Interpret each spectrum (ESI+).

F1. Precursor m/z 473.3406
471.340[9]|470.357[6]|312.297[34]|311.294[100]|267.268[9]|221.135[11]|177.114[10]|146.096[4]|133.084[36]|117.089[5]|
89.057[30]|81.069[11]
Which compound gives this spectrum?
Tentative composition C26H49O7+. A better scan would help confirm this. Confidence 0.73. Eluted at 475 s.
Possible structures for C26H48O7 [M+H]+ (probability): 2,2-dicyclohexyl-1,4,7,10,13,16,19-heptaoxacyclohenicosane, C1CCC(C2(C3CCCCC3)COCCOCCOCCOCCOCCOCCO2)CC1, p=0.27 | something else, p=0.73
Annotated peaks: 81.069 C6H9+ | 117.089 C6H13O2+ | 221.135 C10H21O5+ | 267.268 C18H35O+ | 311.294 C20H39O2+

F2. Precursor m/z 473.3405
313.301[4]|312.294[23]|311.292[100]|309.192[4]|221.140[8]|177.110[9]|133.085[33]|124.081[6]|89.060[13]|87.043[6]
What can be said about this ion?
C26H49O7+; most likely C26H48O7 as [M+H]+. No structure assigned. A better scan would help confirm this. Confidence 0.70. Eluted at 476 s.
Possible structures for C26H48O7 [M+H]+ (probability): 2,2-dicyclohexyl-1,4,7,10,13,16,19-heptaoxacyclohenicosane, C1CCC(C2(C3CCCCC3)COCCOCCOCCOCCOCCOCCO2)CC1, p=0.27 | something else, p=0.73
Annotated peaks: 87.043 C4H7O2+ | 311.292 C20H39O2+

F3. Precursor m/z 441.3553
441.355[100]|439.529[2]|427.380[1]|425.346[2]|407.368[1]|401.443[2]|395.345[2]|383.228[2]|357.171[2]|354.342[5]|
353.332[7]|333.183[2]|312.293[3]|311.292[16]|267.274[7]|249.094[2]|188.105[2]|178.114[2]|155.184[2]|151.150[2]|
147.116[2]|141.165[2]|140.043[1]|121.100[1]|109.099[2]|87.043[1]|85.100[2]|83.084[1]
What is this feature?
Tentative composition C26H49O5+. Eluted at 478 s.

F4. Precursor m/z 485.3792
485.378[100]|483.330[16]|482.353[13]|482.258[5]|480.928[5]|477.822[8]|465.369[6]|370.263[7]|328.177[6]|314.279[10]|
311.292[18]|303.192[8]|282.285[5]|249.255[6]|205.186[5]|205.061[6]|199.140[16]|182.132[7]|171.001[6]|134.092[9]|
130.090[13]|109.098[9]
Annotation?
Tentative composition C28H53O6+. A better scan would help confirm this. Eluted at 479 s.

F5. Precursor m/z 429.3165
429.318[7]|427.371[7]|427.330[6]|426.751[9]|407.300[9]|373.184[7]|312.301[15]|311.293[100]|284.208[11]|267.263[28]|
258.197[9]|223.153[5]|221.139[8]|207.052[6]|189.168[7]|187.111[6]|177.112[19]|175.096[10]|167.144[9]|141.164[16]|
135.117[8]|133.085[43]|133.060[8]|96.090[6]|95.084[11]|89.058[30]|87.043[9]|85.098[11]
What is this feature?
Tentative composition C24H45O6+. A better scan would help confirm this. Confidence 0.79. Eluted at 479 s.
Annotated peaks: 87.043 C4H7O2+ | 95.084 C7H11+ | 135.117 C10H15+ | 175.096 C8H15O4+ | 187.111 C13H15O+ | 223.153 C10H23O5+ | 311.293 C20H39O2+ | 429.318 C24H45O6+ precursor

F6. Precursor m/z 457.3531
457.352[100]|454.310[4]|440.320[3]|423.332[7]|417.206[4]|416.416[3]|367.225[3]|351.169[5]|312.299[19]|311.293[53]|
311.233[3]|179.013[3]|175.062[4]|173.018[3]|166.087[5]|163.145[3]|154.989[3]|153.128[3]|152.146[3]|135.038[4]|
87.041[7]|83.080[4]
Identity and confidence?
Tentative composition C26H49O6+. A better scan would help confirm this. Confidence 0.86. Eluted at 485 s.
Annotated peaks: 311.293 C20H39O2+ | 457.352 C26H49O6+ precursor

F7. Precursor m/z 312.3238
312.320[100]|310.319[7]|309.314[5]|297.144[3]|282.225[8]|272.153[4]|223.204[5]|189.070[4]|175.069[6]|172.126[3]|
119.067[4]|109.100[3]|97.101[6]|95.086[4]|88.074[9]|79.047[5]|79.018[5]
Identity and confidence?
Composition C20H42NO+; not identified further. A better scan would help confirm this. Eluted at 485 s.

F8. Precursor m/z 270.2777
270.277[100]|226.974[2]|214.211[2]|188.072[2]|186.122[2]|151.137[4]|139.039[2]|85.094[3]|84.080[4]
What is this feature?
Composition C17H36NO+; not identified further. A better scan would help confirm this. Eluted at 489 s.

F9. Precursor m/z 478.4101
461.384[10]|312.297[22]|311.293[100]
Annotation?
Composition C26H56NO6+; not identified further. Much of the strong signal is not assigned to this ion. Eluted at 490 s.

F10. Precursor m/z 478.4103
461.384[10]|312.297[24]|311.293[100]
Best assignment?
Composition C26H56NO6+; not identified further. Much of the strong signal is not assigned to this ion. Eluted at 491 s.

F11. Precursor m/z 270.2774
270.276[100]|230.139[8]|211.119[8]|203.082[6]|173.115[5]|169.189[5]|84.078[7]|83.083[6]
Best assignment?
Composition C17H36NO+; not identified further. A better scan would help confirm this. Eluted at 494 s.

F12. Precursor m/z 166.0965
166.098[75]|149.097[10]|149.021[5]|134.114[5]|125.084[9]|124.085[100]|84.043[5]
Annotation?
Neutral losses: C2H2O to 124.085. Tentative formulas, best first: C8H12N3O+ (score 0.59, explains 61%). The first would be C8H11N3O as [M+H]+. Assuming C8H12N3O+: fragment formulas: 124.085 C6H10N3+, 84.043 C4H6NO+. Eluted at 498 s.

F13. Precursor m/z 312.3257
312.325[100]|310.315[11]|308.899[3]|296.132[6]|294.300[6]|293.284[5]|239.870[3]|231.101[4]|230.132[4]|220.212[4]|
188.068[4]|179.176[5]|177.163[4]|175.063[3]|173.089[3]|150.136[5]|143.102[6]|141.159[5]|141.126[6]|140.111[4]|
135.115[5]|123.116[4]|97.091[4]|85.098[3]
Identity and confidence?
Tentative composition C20H42NO+. A better scan would help confirm this. Eluted at 499 s.

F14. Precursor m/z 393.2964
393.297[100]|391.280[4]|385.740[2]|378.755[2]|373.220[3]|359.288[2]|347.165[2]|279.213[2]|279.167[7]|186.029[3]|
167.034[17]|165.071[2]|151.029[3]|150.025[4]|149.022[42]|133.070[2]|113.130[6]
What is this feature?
Tentative composition C24H41O4+. A better scan would help confirm this. Confidence 0.79. Eluted at 501 s.
Annotated peaks: 113.130 C8H17+ | 149.022 C8H5O3+ | 167.034 C8H7O4+ | 393.297 C24H41O4+ precursor

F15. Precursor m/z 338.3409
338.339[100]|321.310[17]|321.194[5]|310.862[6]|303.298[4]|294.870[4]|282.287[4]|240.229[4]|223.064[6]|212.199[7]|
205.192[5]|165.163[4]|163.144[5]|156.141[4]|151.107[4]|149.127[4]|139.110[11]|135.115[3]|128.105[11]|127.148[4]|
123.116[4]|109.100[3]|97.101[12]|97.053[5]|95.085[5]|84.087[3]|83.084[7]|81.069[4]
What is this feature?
Tentative composition C22H44NO+. Eluted at 502 s.

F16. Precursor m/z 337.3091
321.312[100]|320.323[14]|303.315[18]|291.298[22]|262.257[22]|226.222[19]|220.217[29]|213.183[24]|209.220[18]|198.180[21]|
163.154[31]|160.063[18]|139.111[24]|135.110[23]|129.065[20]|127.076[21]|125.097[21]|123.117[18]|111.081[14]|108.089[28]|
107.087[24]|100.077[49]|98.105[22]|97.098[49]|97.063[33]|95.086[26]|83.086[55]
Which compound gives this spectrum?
Tentative composition C22H41O2+. Much of the strong signal is not assigned to this ion. Eluted at 507 s.

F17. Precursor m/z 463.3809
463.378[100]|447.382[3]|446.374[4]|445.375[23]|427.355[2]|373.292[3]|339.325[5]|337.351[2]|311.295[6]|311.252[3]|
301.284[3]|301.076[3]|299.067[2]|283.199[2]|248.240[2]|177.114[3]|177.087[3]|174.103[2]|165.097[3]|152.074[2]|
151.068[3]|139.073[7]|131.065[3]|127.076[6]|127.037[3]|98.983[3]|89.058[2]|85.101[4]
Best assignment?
By mass alone: 89.058 C4H9O2+, 85.101 C6H13+. Eluted at 510 s.

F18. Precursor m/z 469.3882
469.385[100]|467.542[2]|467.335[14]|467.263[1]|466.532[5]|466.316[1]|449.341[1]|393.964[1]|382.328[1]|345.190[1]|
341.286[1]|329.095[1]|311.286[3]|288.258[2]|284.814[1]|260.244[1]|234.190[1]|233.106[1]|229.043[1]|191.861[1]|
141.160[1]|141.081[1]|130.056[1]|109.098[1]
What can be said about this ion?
Tentative composition C26H54NaO5+. Another ion of the same compound would help confirm this. Eluted at 512 s.

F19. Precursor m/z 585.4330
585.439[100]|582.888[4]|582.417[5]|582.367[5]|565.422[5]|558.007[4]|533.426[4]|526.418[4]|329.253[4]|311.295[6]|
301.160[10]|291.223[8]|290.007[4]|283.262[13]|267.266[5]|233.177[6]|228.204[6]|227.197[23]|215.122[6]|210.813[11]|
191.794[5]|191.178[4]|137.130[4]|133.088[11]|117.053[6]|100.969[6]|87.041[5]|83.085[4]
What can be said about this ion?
Neutral losses: HF to 565.422. By mass alone: 117.053 C5H9O3+, 83.085 C6H11+. Eluted at 512 s.

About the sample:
Source: Homo sapiens
Instrument: maXis
Study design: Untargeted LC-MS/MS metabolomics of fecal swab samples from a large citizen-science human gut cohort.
Clinical group: healthy
Extract: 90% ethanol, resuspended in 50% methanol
Material: feces
Study: AmericanGut3K dataset
